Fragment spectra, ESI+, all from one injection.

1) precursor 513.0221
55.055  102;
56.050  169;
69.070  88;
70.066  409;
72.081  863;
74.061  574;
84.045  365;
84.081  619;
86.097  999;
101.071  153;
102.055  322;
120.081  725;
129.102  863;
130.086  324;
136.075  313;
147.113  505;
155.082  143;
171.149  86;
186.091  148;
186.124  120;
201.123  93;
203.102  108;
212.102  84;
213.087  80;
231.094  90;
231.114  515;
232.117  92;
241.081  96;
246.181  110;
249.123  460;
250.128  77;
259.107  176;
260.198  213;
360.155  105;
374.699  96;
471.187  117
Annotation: Low-mass fragments fit 155.082 C7H11N2O2+, 147.113 C6H15N2O2+, 130.086 C6H12NO2+, 129.102 C6H13N2O+, 120.081 C8H10N+, 102.055 C4H8NO2+, 101.071 C4H9N2O+, 86.097 C5H12N+, 84.081 C5H10N+, 84.045 C4H6NO+, 74.061 C3H8NO+, 72.081 C4H10N+, 70.066 C4H8N+, 69.070 C5H9+, 56.050 C3H6N+, 55.055 C4H7+. Retention 9.5 min.

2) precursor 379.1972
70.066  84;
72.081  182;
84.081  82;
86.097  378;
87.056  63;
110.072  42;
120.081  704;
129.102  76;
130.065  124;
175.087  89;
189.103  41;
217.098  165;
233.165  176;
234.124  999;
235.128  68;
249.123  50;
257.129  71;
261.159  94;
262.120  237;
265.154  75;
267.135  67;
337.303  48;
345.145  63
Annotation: Likely Asn-Phe-Val, CC(C)C(NC(=O)C(Cc1ccccc1)NC(=O)C(N)CC(N)=O)C(=O)O or a close isomer (C18H26N4O5, [M+H]+). Class: Polypeptides. Estimated probability 0.73. Retention 9.5 min.
Peaks: m/z 70.066 C4H8N+; m/z 72.081 C4H10N+; m/z 84.081 C5H10N+; m/z 86.097 C5H12N+; m/z 87.056 C3H7N2O+; m/z 110.072 C5H8N3+; m/z 120.081 C8H10N+; m/z 129.102 C6H13N2O+; m/z 130.065 C9H8N+; m/z 175.087 C10H11N2O+; m/z 189.103 C11H13N2O+; m/z 217.098 C12H13N2O2+; m/z 233.165 C14H21N2O+; m/z 234.124 C12H16N3O2+; m/z 249.123 C13H17N2O3+; m/z 257.129 C15H17N2O2+; m/z 262.120 C13H16N3O3+; m/z 265.154 C14H21N2O3+; m/z 267.135 C13H19N2O4+
Candidates for C18H26N4O5 [M+H]+, with the chance of each: Asn-Phe-Val, CC(C)C(NC(=O)C(Cc1ccccc1)NC(=O)C(N)CC(N)=O)C(=O)O: 73%; other: 27%

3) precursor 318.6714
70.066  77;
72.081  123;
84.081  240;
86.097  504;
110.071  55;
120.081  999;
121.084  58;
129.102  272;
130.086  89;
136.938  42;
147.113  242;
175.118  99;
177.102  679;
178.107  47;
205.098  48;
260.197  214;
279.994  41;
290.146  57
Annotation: Low-mass fragments fit 86.097 C5H12N+, 84.081 C5H10N+, 72.081 C4H10N+, 70.066 C4H8N+. Retention 9.4 min.

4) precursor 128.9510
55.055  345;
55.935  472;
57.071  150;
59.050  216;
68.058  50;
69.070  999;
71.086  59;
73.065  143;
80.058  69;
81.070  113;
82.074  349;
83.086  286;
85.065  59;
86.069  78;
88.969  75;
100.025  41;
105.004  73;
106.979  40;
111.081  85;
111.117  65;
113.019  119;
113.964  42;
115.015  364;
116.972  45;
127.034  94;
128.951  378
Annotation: No confident match or formula. Retention 9.7 min.

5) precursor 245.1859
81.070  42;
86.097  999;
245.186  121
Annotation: [M+H]+ of C12H24N2O3; a weak lead is H-Leu-Ile-OH, CCC(C)C(NC(=O)C(N)CC(C)C)C(=O)O or something close to it. Class: Carboxylic acids and derivatives. Estimated probability 0.52. Retention 9.4 min.
Peaks: m/z 81.070 C6H9+; m/z 86.097 C5H12N+; m/z 245.186 C12H25N2O3+ (precursor)
Candidates for C12H24N2O3 [M+H]+, with the chance of each: Isoleucylisoleucine, CCC(C)C(N)C(=O)NC(C(=O)O)C(C)CC: 6%; Leucylleucine, CC(C)CC(N)C(=O)NC(CC(C)C)C(=O)O: 5%; H-Leu-Ile-OH, CCC(C)C(NC(=O)C(N)CC(C)C)C(=O)O: 5%; H-Ile-Leu-OH, CCC(C)C(N)C(=O)NC(CC(C)C)C(=O)O: 4%; other: 80%

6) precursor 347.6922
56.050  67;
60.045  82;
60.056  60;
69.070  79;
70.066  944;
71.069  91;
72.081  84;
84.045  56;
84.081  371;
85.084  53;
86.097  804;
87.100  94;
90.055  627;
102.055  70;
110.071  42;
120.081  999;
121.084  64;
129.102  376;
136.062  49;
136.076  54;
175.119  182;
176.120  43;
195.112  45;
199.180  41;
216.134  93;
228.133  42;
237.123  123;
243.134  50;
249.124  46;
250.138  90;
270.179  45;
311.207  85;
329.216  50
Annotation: Low-mass fragments fit 136.076 C8H10NO+, 120.081 C8H10N+, 102.055 C4H8NO2+, 90.055 C3H8NO2+, 86.097 C5H12N+, 84.081 C5H10N+, 84.045 C4H6NO+, 72.081 C4H10N+, 70.066 C4H8N+, 69.070 C5H9+, 60.045 C2H6NO+, 56.050 C3H6N+. Retention 9.6 min.

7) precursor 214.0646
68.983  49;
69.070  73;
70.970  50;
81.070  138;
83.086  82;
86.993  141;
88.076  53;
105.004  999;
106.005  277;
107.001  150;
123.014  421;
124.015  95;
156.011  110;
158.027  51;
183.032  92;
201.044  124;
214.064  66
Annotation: Low-mass fragments fit 88.076 C4H10NO+, 83.086 C6H11+, 81.070 C6H9+, 69.070 C5H9+. Retention 9.4 min.

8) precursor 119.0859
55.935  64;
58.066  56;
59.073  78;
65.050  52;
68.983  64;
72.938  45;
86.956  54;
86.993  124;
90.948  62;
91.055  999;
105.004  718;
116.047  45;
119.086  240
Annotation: Neutral losses: C2H4 to 91.055. Low-mass fragments fit 91.055 C7H7+. Retention 9.7 min.

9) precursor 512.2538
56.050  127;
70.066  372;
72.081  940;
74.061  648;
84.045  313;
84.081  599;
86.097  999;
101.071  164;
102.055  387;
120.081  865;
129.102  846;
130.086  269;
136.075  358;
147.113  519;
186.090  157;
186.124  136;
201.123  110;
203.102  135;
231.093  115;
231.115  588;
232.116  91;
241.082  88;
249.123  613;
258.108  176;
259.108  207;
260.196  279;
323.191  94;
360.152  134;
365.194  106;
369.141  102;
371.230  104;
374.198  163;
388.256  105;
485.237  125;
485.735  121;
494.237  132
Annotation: Low-mass fragments fit 147.113 C6H15N2O2+, 129.102 C6H13N2O+, 120.081 C8H10N+, 102.055 C4H8NO2+, 101.071 C4H9N2O+, 86.097 C5H12N+, 84.081 C5H10N+, 84.045 C4H6NO+, 74.061 C3H8NO+, 72.081 C4H10N+, 70.066 C4H8N+, 56.050 C3H6N+. Formula candidates: C23H38N5O6S+, score 0.10. Retention 9.5 min.

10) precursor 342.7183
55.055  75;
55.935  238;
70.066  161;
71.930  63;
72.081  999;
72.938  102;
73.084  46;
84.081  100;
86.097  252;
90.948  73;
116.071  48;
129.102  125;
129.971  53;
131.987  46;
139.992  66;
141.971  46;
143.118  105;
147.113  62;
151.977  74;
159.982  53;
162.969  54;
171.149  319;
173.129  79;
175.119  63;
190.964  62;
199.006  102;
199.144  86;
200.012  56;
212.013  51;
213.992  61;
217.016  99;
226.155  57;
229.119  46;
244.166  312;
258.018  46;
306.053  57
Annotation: Low-mass fragments fit 129.102 C6H13N2O+, 86.097 C5H12N+, 84.081 C5H10N+, 72.081 C4H10N+, 70.066 C4H8N+, 55.055 C4H7+. Retention 9.4 min.

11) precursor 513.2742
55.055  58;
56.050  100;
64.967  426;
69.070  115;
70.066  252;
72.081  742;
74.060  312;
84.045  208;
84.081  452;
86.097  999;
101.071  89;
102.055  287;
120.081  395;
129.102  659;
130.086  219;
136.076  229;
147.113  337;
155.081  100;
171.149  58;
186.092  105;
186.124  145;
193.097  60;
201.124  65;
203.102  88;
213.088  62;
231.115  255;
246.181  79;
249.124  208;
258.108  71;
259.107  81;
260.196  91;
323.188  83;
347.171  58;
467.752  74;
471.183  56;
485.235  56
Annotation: Low-mass fragments fit 147.113 C6H15N2O2+, 136.076 C8H10NO+, 130.086 C6H12NO2+, 129.102 C6H13N2O+, 120.081 C8H10N+, 102.055 C4H8NO2+, 101.071 C4H9N2O+, 86.097 C5H12N+, 84.081 C5H10N+, 84.045 C4H6NO+, 74.060 C3H8NO+, 72.081 C4H10N+, 70.066 C4H8N+, 69.070 C5H9+, 56.050 C3H6N+, 55.055 C4H7+. Formula candidates: C32H37N2O4+, score 0.30. Retention 9.5 min.

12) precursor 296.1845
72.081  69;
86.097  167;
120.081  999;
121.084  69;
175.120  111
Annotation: Low-mass fragments fit 120.081 C8H10N+, 86.097 C5H12N+, 72.081 C4H10N+. Formula candidates: C16H26NO4+, score 0.25. Retention 9.7 min.

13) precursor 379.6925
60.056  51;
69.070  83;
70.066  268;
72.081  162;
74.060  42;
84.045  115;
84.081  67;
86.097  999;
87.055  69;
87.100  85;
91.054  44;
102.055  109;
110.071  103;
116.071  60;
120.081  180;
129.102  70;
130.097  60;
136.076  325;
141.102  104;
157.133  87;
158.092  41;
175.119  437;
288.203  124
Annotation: Low-mass fragments fit 141.102 C7H13N2O+, 136.076 C8H10NO+, 130.097 C5H12N3O+, 129.102 C6H13N2O+, 120.081 C8H10N+, 116.071 C5H10NO2+, 110.071 C5H8N3+, 102.055 C4H8NO2+, 87.055 C3H7N2O+, 86.097 C5H12N+, 84.081 C5H10N+, 84.045 C4H6NO+, 72.081 C4H10N+, 70.066 C4H8N+, 69.070 C5H9+. Retention 9.7 min.

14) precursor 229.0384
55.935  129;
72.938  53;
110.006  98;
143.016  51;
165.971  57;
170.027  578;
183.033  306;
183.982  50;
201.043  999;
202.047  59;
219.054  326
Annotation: Probably not a sample metabolite as such: iron adduct ion, FeC6H13N4O2+. Estimated probability 0.62. Retention 9.5 min.

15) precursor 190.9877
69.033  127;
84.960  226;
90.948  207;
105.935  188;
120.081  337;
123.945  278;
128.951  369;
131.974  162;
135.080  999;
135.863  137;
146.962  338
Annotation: Reads as inorganic or metal-containing ion. Estimated probability 0.65. Retention 9.7 min.

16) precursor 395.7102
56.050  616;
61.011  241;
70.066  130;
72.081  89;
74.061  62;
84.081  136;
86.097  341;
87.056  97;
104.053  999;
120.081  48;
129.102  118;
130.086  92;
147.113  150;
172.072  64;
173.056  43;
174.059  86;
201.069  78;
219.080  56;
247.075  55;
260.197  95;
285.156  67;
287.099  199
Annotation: Low-mass fragments fit 172.072 C6H10N3O3+, 147.113 C6H15N2O2+, 130.086 C6H12NO2+, 129.102 C6H13N2O+, 87.056 C3H7N2O+, 86.097 C5H12N+, 84.081 C5H10N+, 74.061 C3H8NO+, 72.081 C4H10N+, 70.066 C4H8N+, 56.050 C3H6N+. Retention 9.7 min.

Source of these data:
Organism or sample type: Pavona decussata
Mass spectrometer: ThermoTM Q-ExactiveTM mass spectrometer
Preparation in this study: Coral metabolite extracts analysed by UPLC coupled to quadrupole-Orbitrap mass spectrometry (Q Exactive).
Material: coral
Dataset: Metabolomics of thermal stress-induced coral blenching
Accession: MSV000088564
